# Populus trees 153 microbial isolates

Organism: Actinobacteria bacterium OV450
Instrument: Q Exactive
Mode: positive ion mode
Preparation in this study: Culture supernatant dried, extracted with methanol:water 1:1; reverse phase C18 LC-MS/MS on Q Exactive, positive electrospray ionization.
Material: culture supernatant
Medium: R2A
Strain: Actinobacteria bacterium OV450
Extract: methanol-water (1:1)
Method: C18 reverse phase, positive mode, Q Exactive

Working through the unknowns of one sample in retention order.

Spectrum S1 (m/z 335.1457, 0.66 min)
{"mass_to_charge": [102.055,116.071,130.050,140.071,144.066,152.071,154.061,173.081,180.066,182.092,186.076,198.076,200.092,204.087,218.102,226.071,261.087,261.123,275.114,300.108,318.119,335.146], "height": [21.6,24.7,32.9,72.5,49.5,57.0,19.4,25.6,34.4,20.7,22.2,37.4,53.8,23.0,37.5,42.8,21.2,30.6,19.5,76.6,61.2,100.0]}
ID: Candidate ion formulas, none certain: C14H19N6O4+ (score 0.10, explains 86%). Neutral losses: NH3 to 318.119, H2O + NH3 to 300.108. Low-mass fragments fit 154.061 C6H8N3O2+, 152.071 C8H10NO2+, 144.066 C6H10NO3+, 140.071 C7H10NO2+, 130.050 C5H8NO3+, 116.071 C5H10NO2+, 102.055 C4H8NO2+.

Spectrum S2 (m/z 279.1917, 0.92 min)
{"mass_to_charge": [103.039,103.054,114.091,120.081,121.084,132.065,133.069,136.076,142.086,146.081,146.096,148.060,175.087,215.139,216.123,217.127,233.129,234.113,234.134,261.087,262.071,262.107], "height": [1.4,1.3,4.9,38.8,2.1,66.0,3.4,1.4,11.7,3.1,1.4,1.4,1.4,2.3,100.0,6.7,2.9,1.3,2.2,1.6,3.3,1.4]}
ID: Candidate ion formulas, none certain: C12H27N2O5+ (score 0.42, explains 75%). Low-mass fragments fit 132.065 C5H10NO3+.

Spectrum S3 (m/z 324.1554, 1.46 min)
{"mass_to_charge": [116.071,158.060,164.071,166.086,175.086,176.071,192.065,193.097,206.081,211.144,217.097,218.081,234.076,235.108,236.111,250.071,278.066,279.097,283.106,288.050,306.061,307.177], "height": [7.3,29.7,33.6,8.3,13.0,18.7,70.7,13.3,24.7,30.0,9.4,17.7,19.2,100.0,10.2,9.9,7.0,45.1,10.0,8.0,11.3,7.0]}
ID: Tentative composition C15H22N3O5+. Confidence 0.69.
Peaks:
- 279.097: C13H15N2O5+ loss of C2H7N
- 250.071: C12H12NO5+ loss of C3H10N2
- 235.108: C12H15N2O3+ loss of C3H7NO2
- 234.076: C12H12NO4+ loss of C3H10N2O
- 218.081: C12H12NO3+
- 217.097: C12H13N2O2+
- 211.144: C11H19N2O2+
- 206.081: C11H12NO3+
- 193.097: C10H13N2O2+
- 192.065: C10H10NO3+
- 176.071: C10H10NO2+
- 175.086: C10H11N2O+
- 166.086: C9H12NO2+
- 164.071: C9H10NO2+
- 158.060: C10H8NO+
- 116.071: C5H10NO2+

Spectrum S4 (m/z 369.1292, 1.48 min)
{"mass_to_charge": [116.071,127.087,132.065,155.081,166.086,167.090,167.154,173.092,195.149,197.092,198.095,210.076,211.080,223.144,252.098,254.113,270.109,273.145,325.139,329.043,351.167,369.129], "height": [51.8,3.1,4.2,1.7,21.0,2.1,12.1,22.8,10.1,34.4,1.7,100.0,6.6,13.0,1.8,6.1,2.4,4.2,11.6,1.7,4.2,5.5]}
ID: Tentative composition C16H21N2O8+. Confidence 0.51.
Peaks:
- 369.129: C16H21N2O8+ (precursor)
- 325.139: C15H21N2O6+ loss of CO2
- 223.144: C12H19N2O2+
- 210.076: C10H12NO4+
- 197.092: C9H13N2O3+
- 173.092: C7H13N2O3+
- 166.086: C9H12NO2+
- 132.065: C5H10NO3+
- 116.071: C5H10NO2+

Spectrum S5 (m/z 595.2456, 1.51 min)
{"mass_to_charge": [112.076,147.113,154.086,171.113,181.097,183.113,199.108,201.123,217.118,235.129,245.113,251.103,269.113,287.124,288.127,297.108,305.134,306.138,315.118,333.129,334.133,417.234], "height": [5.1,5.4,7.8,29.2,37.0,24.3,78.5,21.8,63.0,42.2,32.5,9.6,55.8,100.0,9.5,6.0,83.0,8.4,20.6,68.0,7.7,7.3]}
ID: Candidate ion formulas, none certain: C23H39N4O14+ (score 0.59, explains 100%). If right, neutral C23H38N4O14, [M+H]+. Assuming C23H39N4O14+: main product ions: 333.129 C13H21N2O8+, 315.118 C13H19N2O7+, 305.134 C12H21N2O7+, 297.108 C13H17N2O6+, 287.124 C12H19N2O6+, 269.113 C12H17N2O5+, 251.103 C12H15N2O4+, 245.113 C10H17N2O5+, 235.129 C9H19N2O5+, 217.118 C9H17N2O4+, 201.123 C9H17N2O3+, 199.108 C9H15N2O3+, 183.113 C9H15N2O2+, 181.097 C9H13N2O2+, 171.113 C8H15N2O2+, 154.086 C8H12NO2+, 147.113 C6H15N2O2+, 112.076 C6H10NO+.

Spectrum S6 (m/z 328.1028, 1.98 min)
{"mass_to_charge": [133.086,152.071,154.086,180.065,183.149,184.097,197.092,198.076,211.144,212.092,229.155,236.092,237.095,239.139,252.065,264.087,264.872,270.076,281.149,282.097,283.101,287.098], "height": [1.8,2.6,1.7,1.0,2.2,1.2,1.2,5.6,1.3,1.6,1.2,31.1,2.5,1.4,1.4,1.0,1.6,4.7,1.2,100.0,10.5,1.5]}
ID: Likely O=C(O)CCC(NC(Cc1ccc(O)c(O)c1)C(=O)O)C(=O)O or a close isomer (C14H17NO8, [M+H]+). Likely class: Carboxylic acids and derivatives. Confidence 0.71.
Peaks:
- 282.097: C13H16NO6+ loss of CH2O2
- 236.092: C12H14NO4+ loss of C2H4O4
- 198.076: C9H12NO4+
Structure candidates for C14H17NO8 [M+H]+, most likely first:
- O=C(O)CCC(NC(Cc1ccc(O)c(O)c1)C(=O)O)C(=O)O, p=28%
- other, p=72%

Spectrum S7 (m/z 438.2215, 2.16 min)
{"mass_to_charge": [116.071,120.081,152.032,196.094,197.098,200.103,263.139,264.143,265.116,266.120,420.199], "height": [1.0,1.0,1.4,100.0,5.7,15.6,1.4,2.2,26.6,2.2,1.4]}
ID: C19H33N3NaO7+; most likely C19H33N3O7 as [M+Na]+. No structure assigned. Another ion of the same compound would help confirm this. Confidence 0.75.
Peaks:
- 265.116: C11H18N2NaO4+
- 200.103: C8H14N3O3+
- 196.094: C8H15NNaO3+

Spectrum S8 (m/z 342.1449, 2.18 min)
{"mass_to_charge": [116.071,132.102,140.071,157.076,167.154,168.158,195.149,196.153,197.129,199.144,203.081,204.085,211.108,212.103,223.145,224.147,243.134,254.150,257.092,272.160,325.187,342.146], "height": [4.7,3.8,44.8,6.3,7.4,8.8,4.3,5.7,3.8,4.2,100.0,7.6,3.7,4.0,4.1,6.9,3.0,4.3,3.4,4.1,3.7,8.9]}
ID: Candidate ion formulas, none certain: C18H20N3O4+ (score 0.53, explains 67%). If right, neutral C18H19N3O4, [M+H]+. Assuming C18H20N3O4+: fragments: 212.103 C9H14N3O3+, 203.081 C11H11N2O2+, 157.076 C10H9N2+, 140.071 C7H10NO2+, 116.071 C5H10NO2+.

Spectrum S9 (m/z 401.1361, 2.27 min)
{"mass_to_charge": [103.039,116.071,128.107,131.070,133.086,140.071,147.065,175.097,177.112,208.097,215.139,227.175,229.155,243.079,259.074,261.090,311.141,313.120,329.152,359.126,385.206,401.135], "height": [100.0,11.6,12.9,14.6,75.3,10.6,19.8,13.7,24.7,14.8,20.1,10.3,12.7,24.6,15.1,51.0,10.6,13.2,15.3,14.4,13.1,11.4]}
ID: Probably not a sample metabolite as such: iron adduct ion, FeC16H29N2O6+. This scan alone may not settle the call. Confidence 0.71.

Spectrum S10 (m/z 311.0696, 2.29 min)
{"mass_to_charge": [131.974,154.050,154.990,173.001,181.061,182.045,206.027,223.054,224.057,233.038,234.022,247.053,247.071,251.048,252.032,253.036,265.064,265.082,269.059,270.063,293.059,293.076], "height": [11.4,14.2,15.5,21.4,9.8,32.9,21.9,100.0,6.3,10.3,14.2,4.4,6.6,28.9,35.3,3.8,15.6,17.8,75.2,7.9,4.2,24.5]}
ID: C13H15N2O5S+; most likely C13H14N2O5S as [M+H]+. No structure assigned. Confidence 0.88.
Peaks:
- 293.059: C13H13N2O4S+ loss of H2O
- 269.059: C11H13N2O4S+ loss of C2H2O
- 265.082: C12H13N2O5+ loss of CH2S
- 265.064: C12H13N2O3S+ loss of CH2O2
- 252.032: C11H10NO4S+ loss of C2H5NO
- 251.048: C11H11N2O3S+ loss of C2H4O2
- 247.071: C12H11N2O4+ loss of CH4OS
- 247.053: C12H11N2O2S+ loss of CH2O2 + H2O
- 234.022: C11H8NO3S+ loss of C2H7NO2
- 233.038: C11H9N2O2S+ loss of C2H6O3
- 223.054: C10H11N2O2S+ loss of C3H4O3
- 206.027: C10H8NO2S+
- 182.045: C8H8NO4+
- 181.061: C8H9N2O3+
- 173.001: C5H5N2O3S+
- 154.990: C5H3N2O2S+
- 154.050: C7H8NO3+
- 131.974: C3H2NO3S+

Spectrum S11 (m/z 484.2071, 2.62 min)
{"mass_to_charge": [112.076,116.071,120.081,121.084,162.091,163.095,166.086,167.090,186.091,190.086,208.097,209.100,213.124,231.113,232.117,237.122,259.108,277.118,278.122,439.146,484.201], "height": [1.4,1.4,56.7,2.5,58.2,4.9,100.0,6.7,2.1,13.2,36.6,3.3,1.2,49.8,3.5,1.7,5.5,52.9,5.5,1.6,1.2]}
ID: C25H30N3O7+; most likely C25H29N3O7 as [M+H]+. No structure assigned. Confidence 0.79.
Peaks:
- 277.118: C14H17N2O4+
- 259.108: C14H15N2O3+
- 231.113: C13H15N2O2+
- 208.097: C11H14NO3+
- 190.086: C11H12NO2+
- 166.086: C9H12NO2+
- 162.091: C10H12NO+
- 120.081: C8H10N+

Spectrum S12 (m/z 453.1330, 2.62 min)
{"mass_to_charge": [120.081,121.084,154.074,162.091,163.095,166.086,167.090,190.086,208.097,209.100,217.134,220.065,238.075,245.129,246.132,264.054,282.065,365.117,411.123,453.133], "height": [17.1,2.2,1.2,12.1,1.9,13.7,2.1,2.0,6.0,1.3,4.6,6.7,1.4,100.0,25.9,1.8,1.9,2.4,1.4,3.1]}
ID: Candidate ion formulas, none certain: C20H25N2O8S+ (score 0.63, explains 94%). If right, neutral C20H24N2O8S, [M+H]+. Assuming C20H25N2O8S+: main product ions: 245.129 C14H17N2O2+, 220.065 C8H14NO4S+, 217.134 C13H17N2O+, 208.097 C11H14NO3+, 166.086 C9H12NO2+, 162.091 C10H12NO+, 120.081 C8H10N+.

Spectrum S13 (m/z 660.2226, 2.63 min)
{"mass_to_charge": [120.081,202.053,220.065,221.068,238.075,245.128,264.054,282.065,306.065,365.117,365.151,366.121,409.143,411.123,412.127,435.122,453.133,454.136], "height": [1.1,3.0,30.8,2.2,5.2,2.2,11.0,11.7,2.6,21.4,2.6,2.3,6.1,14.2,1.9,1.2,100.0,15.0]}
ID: Candidate ion formulas, none certain: C31H38N3O11S+ (score 0.13, explains 100%).

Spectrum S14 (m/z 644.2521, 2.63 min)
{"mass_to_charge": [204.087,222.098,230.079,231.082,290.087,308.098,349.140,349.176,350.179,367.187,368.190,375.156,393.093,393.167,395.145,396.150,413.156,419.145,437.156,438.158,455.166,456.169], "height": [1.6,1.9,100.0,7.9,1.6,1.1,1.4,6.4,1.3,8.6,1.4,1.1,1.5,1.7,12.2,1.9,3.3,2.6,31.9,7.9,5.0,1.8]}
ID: Unassigned.

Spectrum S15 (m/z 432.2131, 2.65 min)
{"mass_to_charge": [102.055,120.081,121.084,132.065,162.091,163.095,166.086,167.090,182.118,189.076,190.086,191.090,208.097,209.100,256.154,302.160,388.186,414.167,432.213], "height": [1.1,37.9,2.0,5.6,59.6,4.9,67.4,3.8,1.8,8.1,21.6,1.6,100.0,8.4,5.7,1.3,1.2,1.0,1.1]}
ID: Tentative composition C22H30N3O6+. Possibly formed in the source. Confidence 0.54.
Peaks:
- 432.213: C22H30N3O6+ (precursor)
- 256.154: C13H22NO4+
- 208.097: C11H14NO3+
- 190.086: C11H12NO2+
- 189.076: C8H13O5+
- 166.086: C9H12NO2+
- 162.091: C10H12NO+
- 132.065: C5H10NO3+
- 120.081: C8H10N+

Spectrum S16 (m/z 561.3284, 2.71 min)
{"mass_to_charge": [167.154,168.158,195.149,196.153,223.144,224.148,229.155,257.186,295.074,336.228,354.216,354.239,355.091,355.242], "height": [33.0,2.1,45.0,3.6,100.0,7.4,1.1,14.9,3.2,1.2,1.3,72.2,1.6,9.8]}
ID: Candidate ion formulas, none certain: C29H45N4O7+ (score 0.23, explains 91%). Low-mass fragments fit 167.154 C10H19N2+.

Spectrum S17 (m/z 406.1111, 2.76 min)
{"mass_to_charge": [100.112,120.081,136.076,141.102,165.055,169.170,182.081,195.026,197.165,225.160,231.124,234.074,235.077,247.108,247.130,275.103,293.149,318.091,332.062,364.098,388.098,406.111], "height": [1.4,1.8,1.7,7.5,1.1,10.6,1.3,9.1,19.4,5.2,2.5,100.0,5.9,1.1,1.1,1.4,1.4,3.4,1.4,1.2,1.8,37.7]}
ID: Candidate ion formulas, none certain: C15H24N3O6S2+ (score 0.09, explains 98%). Low-mass fragments fit 169.170 C10H21N2+, 141.102 C7H13N2O+.

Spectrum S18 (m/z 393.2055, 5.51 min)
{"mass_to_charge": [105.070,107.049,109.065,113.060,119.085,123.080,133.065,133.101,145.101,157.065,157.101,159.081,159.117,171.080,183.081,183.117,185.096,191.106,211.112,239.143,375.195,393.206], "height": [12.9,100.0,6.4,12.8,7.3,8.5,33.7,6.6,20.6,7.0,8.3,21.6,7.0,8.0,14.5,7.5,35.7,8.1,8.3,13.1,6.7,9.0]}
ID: C25H29O4+; most likely C25H28O4 as [M+H]+. No structure assigned. Confidence 0.85.
Peaks:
- 393.206: C25H29O4+ (precursor)
- 375.195: C25H27O3+ loss of H2O
- 239.143: C17H19O+
- 211.112: C15H15O+
- 191.106: C12H15O2+
- 185.096: C13H13O+
- 183.117: C14H15+
- 183.081: C13H11O+
- 171.080: C12H11O+
- 159.117: C12H15+
- 159.081: C11H11O+
- 157.101: C12H13+
- 157.065: C11H9O+
- 145.101: C11H13+
- 133.101: C10H13+
- 133.065: C9H9O+
- 123.080: C8H11O+
- 119.085: C9H11+
- 113.060: C6H9O2+
- 109.065: C7H9O+
- 107.049: C7H7O+
- 105.070: C8H9+
Structure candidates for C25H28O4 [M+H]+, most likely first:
- O=C(O)C1=CC(O)C2CC3C(CCC=CCc4ccc(O)cc4)C4C=CC1C2C43, p=12%
- other, p=88%

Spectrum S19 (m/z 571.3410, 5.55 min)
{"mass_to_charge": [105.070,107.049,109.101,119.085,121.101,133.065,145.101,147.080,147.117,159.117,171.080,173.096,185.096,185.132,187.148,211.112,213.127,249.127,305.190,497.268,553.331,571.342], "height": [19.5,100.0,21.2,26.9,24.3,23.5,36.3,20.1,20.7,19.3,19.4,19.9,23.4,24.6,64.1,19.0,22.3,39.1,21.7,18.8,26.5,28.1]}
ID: Tentative composition C37H47O5+. Confidence 0.82.
Peaks:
- 571.342: C37H47O5+ (precursor)
- 553.331: C37H45O4+ loss of H2O
- 497.268: C33H37O4+ loss of C4H10O
- 305.190: C22H25O+
- 249.127: C18H17O+
- 213.127: C15H17O+
- 211.112: C15H15O+
- 187.148: C14H19+
- 185.132: C14H17+
- 185.096: C13H13O+
- 173.096: C12H13O+
- 171.080: C12H11O+
- 159.117: C12H15+
- 147.117: C11H15+
- 147.080: C10H11O+
- 145.101: C11H13+
- 133.065: C9H9O+
- 121.101: C9H13+
- 119.085: C9H11+
- 109.101: C8H13+
- 107.049: C7H7O+
- 105.070: C8H9+

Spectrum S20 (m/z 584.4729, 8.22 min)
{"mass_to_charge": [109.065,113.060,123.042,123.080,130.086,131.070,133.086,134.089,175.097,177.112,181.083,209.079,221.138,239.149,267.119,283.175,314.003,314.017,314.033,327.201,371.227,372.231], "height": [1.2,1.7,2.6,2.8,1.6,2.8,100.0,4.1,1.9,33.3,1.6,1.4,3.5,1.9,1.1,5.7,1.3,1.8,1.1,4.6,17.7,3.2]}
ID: Tentative composition C30H66NO9+. Likely class: Organooxygen compounds. Confidence 0.66.
Peaks:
- 371.227: C16H35O9+
- 327.201: C14H31O8+
- 283.175: C12H27O7+
- 177.112: C8H17O4+
- 133.086: C6H13O3+
Structure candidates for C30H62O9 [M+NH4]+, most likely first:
- CCCCCCCCCCCCCCOCCOCCOCCOCCOCCOCCOCCOCCO, p=47%
- other, p=53%
